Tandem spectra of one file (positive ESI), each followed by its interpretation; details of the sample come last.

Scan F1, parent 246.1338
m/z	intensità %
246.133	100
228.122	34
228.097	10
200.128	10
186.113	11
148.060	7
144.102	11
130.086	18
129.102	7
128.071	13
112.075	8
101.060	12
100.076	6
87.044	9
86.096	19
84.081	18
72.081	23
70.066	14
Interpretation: C11H20NO5+; most likely C11H19NO5 as [M+H]+. No structure assigned. Likely class: Carboxylic acids and derivatives. Eluted at 20 s.
Assigned peaks: 70.066: C4H8N+; 72.081: C4H10N+; 84.081: C5H10N+; 86.096: C5H12N+; 87.044: C4H7O2+; 100.076: C5H10NO+; 101.060: C5H9O2+; 112.075: C6H10NO+; 128.071: C6H10NO2+; 130.086: C6H12NO2+; 144.102: C7H14NO2+; 148.060: C5H10NO4+; 186.113: C9H16NO3+; 200.128: C10H18NO3+; 246.133: C11H20NO5+ precursor

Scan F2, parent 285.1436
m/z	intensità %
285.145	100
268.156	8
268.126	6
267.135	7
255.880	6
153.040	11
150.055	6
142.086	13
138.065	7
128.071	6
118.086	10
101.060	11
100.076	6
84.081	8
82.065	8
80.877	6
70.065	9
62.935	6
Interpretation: Best ion formula, uncertain: C13H21N2O5+. This scan alone may not settle the call. Eluted at 26 s.
Assigned peaks: 70.065: C4H8N+; 82.065: C5H8N+; 84.081: C5H10N+; 100.076: C5H10NO+; 101.060: C5H9O2+; 118.086: C5H12NO2+; 128.071: C6H10NO2+; 142.086: C7H12NO2+; 150.055: C8H8NO2+; 285.145: C13H21N2O5+ precursor

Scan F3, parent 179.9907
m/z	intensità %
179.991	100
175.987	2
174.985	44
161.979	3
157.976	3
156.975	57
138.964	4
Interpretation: Likely inorganic or metal-containing ion. Eluted at 19 s.

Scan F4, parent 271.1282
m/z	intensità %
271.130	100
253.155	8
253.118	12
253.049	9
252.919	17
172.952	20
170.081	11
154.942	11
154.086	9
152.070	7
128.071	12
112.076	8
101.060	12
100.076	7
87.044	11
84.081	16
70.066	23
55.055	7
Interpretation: C12H19N2O5+; most likely C12H18N2O5 as [M+H]+. No structure assigned. Likely class: Carboxylic acids and derivatives. This scan alone may not settle the call. Eluted at 25 s.
Assigned peaks: 55.055: C4H7+; 70.066: C4H8N+; 84.081: C5H10N+; 87.044: C4H7O2+; 100.076: C5H10NO+; 101.060: C5H9O2+; 112.076: C6H10NO+; 128.071: C6H10NO2+; 152.070: C8H10NO2+; 154.086: C8H12NO2+; 170.081: C8H12NO3+; 253.118: C12H17N2O4+; 271.130: C12H19N2O5+ precursor

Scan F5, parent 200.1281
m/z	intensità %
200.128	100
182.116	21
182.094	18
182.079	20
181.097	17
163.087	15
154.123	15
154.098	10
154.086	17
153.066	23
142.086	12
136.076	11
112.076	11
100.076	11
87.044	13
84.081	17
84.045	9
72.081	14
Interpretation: C10H18NO3+; most likely C10H17NO3 as [M+H]+. No structure assigned. Eluted at 24 s.
Assigned peaks: 72.081: C4H10N+; 84.045: C4H6NO+; 84.081: C5H10N+; 87.044: C4H7O2+; 100.076: C5H10NO+; 112.076: C6H10NO+; 136.076: C8H10NO+; 142.086: C7H12NO2+; 154.086: C8H12NO2+; 154.123: C9H16NO+; 182.094: C10H14O3+•; 200.128: C10H18NO3+ precursor

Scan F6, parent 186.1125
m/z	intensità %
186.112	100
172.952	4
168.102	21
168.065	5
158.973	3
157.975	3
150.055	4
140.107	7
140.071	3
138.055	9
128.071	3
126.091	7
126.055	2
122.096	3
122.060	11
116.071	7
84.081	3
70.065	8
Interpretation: C9H16NO3+; most likely C9H15NO3 as [M+H]+. No structure assigned. Eluted at 19 s.
Assigned peaks: 70.065: C4H8N+; 84.081: C5H10N+; 116.071: C5H10NO2+; 122.060: C7H8NO+; 122.096: C8H12N+; 126.055: C6H8NO2+; 126.091: C7H12NO+; 128.071: C6H10NO2+; 138.055: C7H8NO2+; 140.071: C7H10NO2+; 140.107: C8H14NO+; 168.102: C9H14NO2+; 186.112: C9H16NO3+ precursor

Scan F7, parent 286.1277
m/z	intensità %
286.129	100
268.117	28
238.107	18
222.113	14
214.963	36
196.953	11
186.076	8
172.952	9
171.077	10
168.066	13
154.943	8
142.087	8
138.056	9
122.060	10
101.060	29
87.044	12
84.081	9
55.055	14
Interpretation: Best ion formula, uncertain: C13H20NO6+. Eluted at 20 s.
Assigned peaks: 55.055: C4H7+; 84.081: C5H10N+; 87.044: C4H7O2+; 101.060: C5H9O2+; 122.060: C7H8NO+; 138.056: C7H8NO2+; 142.087: C7H12NO2+; 168.066: C8H10NO3+; 186.076: C8H12NO4+; 222.113: C12H16NO3+; 238.107: C12H16NO4+; 268.117: C13H18NO5+; 286.129: C13H20NO6+ precursor

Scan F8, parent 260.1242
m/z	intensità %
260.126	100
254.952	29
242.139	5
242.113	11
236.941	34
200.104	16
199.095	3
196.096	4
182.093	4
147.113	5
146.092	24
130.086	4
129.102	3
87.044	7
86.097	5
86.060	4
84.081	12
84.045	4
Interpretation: C10H18N3O5+; most likely C10H17N3O5 as [M+H]+. No structure assigned. This scan alone may not settle the call. Eluted at 19 s.
Assigned peaks: 84.045: C4H6NO+; 84.081: C5H10N+; 86.060: C4H8NO+; 86.097: C5H12N+; 87.044: C4H7O2+; 129.102: C6H13N2O+; 130.086: C6H12NO2+; 146.092: C5H12N3O2+; 147.113: C6H15N2O2+; 182.093: C8H12N3O2+; 200.104: C8H14N3O3+; 260.126: C10H18N3O5+ precursor

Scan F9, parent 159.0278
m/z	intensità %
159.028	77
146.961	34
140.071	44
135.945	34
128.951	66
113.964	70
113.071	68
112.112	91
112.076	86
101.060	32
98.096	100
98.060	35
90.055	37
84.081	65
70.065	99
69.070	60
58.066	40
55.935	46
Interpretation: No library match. No formula scored well. Eluted at 26 s.

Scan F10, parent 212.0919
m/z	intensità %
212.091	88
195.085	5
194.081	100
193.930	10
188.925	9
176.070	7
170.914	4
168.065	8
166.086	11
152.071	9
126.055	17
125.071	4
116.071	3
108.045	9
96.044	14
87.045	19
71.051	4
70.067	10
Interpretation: C10H14NO4+; most likely C10H13NO4 as [M+H]+. No structure assigned. Eluted at 21 s.
Candidates for C10H13NO4 [M+H]+, with the chance of each: 4-[2-formyl-5-(hydroxymethyl)pyrrol-1-yl]butanoic acid, O=Cc1ccc(CO)n1CCCC(=O)O: 0.31; something else: 0.69
Assigned peaks: 96.044: C5H6NO+; 108.045: C6H6NO+; 126.055: C6H8NO2+; 152.071: C8H10NO2+; 166.086: C9H12NO2+; 168.065: C8H10NO3+; 176.070: C10H10NO2+; 194.081: C10H12NO3+; 212.091: C10H14NO4+ precursor

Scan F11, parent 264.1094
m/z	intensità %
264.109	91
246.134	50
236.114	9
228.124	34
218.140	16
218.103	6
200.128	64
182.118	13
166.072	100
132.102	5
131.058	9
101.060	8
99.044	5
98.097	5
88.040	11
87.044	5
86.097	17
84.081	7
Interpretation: Ion formula C11H14N5O3+; adduct and structure open. This scan alone may not settle the call. Eluted at 22 s.

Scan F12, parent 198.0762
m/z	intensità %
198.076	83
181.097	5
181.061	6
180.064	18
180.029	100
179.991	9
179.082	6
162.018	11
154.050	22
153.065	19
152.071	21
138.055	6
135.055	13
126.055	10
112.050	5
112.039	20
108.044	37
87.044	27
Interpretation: Best ion formula, uncertain: C9H12NO4+. Eluted at 23 s.

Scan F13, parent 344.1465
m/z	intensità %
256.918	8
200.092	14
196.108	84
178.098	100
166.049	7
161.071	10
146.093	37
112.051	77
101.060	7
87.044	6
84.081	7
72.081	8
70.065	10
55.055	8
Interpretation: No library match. Ranked ion formulas (unconfirmed): C15H26N3O2S2+, score 0.45; C14H22N3O7+, score 0.09. Small ions: 146.093 C5H12N3O2+, 112.051 C4H6N3O+, 101.060 C5H9O2+, 87.044 C4H7O2+, 84.081 C5H10N+, 72.081 C4H10N+, 70.065 C4H8N+, 55.055 C4H7+. Eluted at 25 s.

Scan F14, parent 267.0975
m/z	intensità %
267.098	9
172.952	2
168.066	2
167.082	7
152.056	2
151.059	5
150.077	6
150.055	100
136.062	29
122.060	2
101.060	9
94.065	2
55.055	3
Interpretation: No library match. Ranked ion formulas (unconfirmed): C12H15N2O5+, score 0.78. If right, neutral C12H14N2O5, [M+H]+. Under C12H15N2O5+: main product ions: 167.082 C8H11N2O2+, 150.055 C8H8NO2+, 101.060 C5H9O2+. Eluted at 24 s.

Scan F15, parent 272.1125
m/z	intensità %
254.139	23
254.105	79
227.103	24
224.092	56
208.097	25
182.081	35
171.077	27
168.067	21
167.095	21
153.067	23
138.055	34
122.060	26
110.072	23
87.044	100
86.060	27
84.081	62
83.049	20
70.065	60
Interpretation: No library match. No formula scored well. Losses from the precursor: CH2O2 + H2O to 208.097. Small ions: 138.055 C7H8NO2+, 110.072 C5H8N3+, 87.044 C4H7O2+, 86.060 C4H8NO+, 84.081 C5H10N+, 70.065 C4H8N+. Commonly read as 110.072 (histidine immonium), 84.081 (lysine or pipecolate immonium), 70.065 (proline immonium), though other structures fit. Eluted at 21 s.

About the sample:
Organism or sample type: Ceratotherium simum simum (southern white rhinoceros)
MS platform: Q Exactive
Latitude and longitude as deposited: 32.88 N, 117.23 W
Sex: female
Material: feces
Extract: methanol-water (1:1)
Method: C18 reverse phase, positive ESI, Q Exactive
Health: healthy
Setting: zoo
Title: SD Zoo - Rhino fecal samples 2019
Repository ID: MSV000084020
